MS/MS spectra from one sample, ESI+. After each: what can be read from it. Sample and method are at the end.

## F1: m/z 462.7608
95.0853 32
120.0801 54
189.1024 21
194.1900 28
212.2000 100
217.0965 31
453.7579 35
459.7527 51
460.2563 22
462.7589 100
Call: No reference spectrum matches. Formula: undetermined. Small ions: 120.0801 C8H10N+, 95.0853 C7H11+. Possible markers: 120.0801 (phenylalanine immonium). Elutes at 6.7 min.

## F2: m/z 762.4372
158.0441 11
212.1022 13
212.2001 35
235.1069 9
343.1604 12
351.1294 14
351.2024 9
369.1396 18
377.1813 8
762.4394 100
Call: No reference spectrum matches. Formula: undetermined. Small ions: 158.0441 C6H8NO4+. Elutes at 6.7 min.

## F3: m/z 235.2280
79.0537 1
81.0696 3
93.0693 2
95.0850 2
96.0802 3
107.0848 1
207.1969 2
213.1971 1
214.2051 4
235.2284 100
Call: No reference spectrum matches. Formula: undetermined. Mass differences fit C2H4 to 207.1969. Elutes at 7.6 min.

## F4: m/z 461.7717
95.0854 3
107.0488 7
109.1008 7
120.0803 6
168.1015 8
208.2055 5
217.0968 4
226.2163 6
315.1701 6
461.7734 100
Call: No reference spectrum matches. Formula: undetermined. Small ions: 168.1015 C9H14NO2+, 109.1008 C8H13+, 107.0488 C7H7O+. Elutes at 6.9 min.

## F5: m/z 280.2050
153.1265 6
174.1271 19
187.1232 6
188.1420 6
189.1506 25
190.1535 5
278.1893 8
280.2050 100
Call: Likely formula C20H25N ([M+H]+, ion C20H26N+). Elutes at 6.6 min.

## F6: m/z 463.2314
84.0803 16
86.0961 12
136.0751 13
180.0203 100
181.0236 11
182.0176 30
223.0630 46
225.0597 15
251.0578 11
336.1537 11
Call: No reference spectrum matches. Formula: undetermined. Small ions: 136.0751 C8H10NO+, 86.0961 C5H12N+, 84.0803 C5H10N+. Possible markers: 84.0803 (lysine or pipecolate immonium). Elutes at 7.1 min.

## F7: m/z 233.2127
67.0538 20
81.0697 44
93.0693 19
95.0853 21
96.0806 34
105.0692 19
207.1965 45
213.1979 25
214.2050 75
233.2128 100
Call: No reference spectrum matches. Formula: undetermined. Elutes at 7.8 min.

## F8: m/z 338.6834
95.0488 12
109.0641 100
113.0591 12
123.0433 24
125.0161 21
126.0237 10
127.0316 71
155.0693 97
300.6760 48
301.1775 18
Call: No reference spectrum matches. Formula: undetermined. Small ions: 123.0433 C7H7O2+, 113.0591 C6H9O2+, 109.0641 C7H9O+. Elutes at 8.0 min.

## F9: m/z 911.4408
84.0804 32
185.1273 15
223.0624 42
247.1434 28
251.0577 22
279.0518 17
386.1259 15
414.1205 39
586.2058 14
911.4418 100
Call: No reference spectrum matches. Formula: undetermined. Small ions: 84.0804 C5H10N+. Possible markers: 84.0804 (lysine or pipecolate immonium). Elutes at 7.1 min.

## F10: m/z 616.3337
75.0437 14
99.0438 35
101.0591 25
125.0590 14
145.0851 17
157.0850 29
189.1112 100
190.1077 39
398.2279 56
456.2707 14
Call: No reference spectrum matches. Formula: undetermined. Small ions: 157.0850 C8H13O3+, 101.0591 C5H9O2+, 99.0438 C5H7O2+. Elutes at 7.3 min.

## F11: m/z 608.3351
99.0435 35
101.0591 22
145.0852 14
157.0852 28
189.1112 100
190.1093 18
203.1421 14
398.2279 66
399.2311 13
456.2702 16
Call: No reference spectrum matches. Formula: undetermined. Small ions: 157.0852 C8H13O3+, 101.0591 C5H9O2+, 99.0435 C5H7O2+. Elutes at 8.0 min.

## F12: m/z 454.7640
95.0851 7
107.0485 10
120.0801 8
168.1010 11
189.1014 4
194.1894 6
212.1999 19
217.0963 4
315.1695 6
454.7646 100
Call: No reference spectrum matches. Formula: undetermined. Small ions: 120.0801 C8H10N+, 107.0485 C7H7O+, 95.0851 C7H11+. Possible markers: 120.0801 (phenylalanine immonium). Elutes at 6.6 min.

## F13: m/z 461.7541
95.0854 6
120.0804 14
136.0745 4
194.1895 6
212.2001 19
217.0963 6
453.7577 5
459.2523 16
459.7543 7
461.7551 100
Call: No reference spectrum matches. Formula: undetermined. Small ions: 120.0804 C8H10N+, 95.0854 C7H11+. Possible markers: 120.0804 (phenylalanine immonium). Elutes at 6.7 min.

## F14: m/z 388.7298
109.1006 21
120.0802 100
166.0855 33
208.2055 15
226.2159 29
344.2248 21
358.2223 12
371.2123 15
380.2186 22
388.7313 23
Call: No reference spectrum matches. Formula: undetermined. Small ions: 120.0802 C8H10N+, 109.1006 C8H13+. Possible markers: 120.0802 (phenylalanine immonium). Elutes at 7.0 min.

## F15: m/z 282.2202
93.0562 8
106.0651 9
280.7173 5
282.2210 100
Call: Likely formula C20H27N ([M+H]+, ion C20H28N+). Likely class: Pyridines and derivatives. This scan alone may not settle the call. Elutes at 7.9 min.

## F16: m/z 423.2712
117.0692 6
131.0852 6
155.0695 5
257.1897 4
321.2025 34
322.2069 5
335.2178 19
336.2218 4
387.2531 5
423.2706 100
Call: Tentative composition C22H40NaO6+. Elutes at 7.3 min.

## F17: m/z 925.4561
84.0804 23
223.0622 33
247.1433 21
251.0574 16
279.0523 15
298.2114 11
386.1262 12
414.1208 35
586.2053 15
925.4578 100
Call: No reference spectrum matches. Formula: undetermined. Small ions: 84.0804 C5H10N+. Possible markers: 84.0804 (lysine or pipecolate immonium). Elutes at 7.1 min.

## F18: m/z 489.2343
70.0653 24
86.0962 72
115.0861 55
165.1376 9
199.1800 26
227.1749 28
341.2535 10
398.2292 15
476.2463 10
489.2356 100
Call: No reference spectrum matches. Formula: undetermined. Small ions: 115.0861 C5H11N2O+, 86.0962 C5H12N+, 70.0653 C4H8N+. Possible markers: 86.0962 (leucine or isoleucine immonium), 70.0653 (proline immonium). Elutes at 7.0 min.

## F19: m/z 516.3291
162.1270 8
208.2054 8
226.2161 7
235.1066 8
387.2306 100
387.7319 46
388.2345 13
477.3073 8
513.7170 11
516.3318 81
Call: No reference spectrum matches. Formula: undetermined. Small ions: 162.1270 C11H16N+. Elutes at 6.8 min.

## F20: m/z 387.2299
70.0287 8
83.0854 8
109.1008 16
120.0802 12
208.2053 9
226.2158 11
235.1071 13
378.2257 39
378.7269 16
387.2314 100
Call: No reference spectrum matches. Formula: undetermined. Small ions: 120.0802 C8H10N+, 109.1008 C8H13+, 70.0287 C3H4NO+. Possible markers: 120.0802 (phenylalanine immonium). Elutes at 6.7 min.

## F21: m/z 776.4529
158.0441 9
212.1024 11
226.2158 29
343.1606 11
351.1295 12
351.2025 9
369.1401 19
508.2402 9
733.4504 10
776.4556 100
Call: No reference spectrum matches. Formula: undetermined. Elutes at 7.0 min.

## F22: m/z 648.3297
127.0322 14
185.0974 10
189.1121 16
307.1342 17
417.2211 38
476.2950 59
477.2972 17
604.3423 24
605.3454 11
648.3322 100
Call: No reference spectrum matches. Formula: undetermined. Elutes at 7.4 min.

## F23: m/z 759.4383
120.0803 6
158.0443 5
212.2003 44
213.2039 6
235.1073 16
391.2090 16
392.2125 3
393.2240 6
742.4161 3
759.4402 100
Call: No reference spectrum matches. Formula: undetermined. Small ions: 158.0443 C6H8NO4+, 120.0803 C8H10N+. Elutes at 6.4 min.

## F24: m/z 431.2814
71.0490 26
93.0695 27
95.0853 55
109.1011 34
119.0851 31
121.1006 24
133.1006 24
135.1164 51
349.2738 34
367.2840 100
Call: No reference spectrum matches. Formula candidates: C23H43O5S+, score 0.39. Small ions: 135.1164 C10H15+, 109.1011 C8H13+, 95.0853 C7H11+. Elutes at 7.4 min.

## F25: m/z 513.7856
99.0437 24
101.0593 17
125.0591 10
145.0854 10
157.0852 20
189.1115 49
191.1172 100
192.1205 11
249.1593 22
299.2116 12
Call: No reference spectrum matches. Formula: undetermined. Small ions: 157.0852 C8H13O3+, 101.0593 C5H9O2+, 99.0437 C5H7O2+. Elutes at 7.2 min.

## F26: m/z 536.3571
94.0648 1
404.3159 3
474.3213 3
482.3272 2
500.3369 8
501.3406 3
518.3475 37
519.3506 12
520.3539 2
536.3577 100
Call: Tentative composition C30H50NO7+. Elutes at 6.5 min.

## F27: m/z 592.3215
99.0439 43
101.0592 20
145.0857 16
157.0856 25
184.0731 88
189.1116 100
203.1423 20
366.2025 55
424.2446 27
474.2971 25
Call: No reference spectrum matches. Formula: undetermined. Small ions: 157.0856 C8H13O3+, 101.0592 C5H9O2+, 99.0439 C5H7O2+. Elutes at 7.7 min.

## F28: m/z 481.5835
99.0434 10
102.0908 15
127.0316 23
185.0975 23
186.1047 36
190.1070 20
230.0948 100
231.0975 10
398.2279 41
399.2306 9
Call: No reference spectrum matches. Formula: undetermined. Small ions: 102.0908 C5H12NO+, 99.0434 C5H7O2+. Elutes at 6.8 min.

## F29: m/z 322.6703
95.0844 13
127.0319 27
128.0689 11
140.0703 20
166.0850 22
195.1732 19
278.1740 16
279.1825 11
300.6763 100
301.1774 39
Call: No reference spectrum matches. Formula: undetermined. Elutes at 8.0 min.

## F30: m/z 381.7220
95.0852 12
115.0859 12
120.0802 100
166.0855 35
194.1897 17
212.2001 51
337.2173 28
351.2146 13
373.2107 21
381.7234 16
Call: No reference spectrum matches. Formula: undetermined. Small ions: 120.0802 C8H10N+, 115.0859 C5H11N2O+, 95.0852 C7H11+. Possible markers: 120.0802 (phenylalanine immonium). Elutes at 6.7 min.

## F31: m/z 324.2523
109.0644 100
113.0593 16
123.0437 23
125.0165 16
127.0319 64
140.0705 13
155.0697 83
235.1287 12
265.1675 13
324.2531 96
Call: Tentative composition C19H34NO3+. Elutes at 7.4 min.

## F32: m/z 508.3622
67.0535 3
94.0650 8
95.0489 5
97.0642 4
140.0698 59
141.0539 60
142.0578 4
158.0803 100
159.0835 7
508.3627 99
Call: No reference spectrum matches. Formula: undetermined. Small ions: 158.0803 C7H12NO3+, 141.0539 C7H9O3+, 140.0698 C7H10NO2+. Elutes at 7.9 min.

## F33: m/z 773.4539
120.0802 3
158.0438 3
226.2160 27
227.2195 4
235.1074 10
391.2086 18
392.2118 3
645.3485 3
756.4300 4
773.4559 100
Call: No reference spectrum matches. Formula: undetermined. Small ions: 120.0802 C8H10N+. Elutes at 6.7 min.

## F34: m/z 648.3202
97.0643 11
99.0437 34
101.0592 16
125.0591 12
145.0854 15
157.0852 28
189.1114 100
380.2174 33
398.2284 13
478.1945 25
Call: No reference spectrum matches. Formula: undetermined. Small ions: 157.0852 C8H13O3+, 101.0592 C5H9O2+, 99.0437 C5H7O2+. Elutes at 7.6 min.

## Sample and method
Sample origin: Discodermia (sponge)
Run details: setting: Solomon Islands; extract: dichloromethane-methanol (1:1); method: C18 reversed phase, positive ESI, Bruker ImpactII Qq-TOF; material: frozen sponge tissue
Study: Mass spec data for marine sponges of disparate phylogeny
Tags: Marine sponge, Natural products
